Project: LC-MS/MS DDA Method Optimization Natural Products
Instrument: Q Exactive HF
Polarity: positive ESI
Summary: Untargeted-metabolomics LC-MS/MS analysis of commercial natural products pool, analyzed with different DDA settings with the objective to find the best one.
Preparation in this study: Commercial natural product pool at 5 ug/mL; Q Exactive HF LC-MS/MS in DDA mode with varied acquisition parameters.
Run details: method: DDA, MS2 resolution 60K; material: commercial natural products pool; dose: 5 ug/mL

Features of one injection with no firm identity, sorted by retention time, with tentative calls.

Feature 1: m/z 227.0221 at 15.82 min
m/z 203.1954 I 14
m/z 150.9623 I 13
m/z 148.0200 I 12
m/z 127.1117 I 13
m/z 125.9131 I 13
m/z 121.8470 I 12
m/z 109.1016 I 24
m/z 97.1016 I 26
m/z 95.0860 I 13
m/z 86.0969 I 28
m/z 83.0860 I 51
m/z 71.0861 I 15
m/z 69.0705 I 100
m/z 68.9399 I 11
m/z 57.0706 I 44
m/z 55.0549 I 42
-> Reads as siloxane background ion. A better scan would help confirm this.

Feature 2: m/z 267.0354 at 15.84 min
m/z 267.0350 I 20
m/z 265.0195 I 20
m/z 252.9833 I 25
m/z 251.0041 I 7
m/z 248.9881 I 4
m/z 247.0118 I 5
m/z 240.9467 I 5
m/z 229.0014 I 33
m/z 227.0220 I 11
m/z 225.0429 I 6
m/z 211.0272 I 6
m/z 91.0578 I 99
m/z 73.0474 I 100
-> Reads as metal adduct ion. A better scan would help confirm this.

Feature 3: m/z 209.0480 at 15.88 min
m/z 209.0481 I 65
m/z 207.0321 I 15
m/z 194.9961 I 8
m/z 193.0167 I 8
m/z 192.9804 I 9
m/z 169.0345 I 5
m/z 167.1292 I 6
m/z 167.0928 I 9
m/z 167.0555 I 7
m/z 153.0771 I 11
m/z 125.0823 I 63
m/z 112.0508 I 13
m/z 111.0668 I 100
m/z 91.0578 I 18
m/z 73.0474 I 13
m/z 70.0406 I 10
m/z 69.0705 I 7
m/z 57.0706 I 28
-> Reads as metal adduct ion. A better scan would help confirm this.
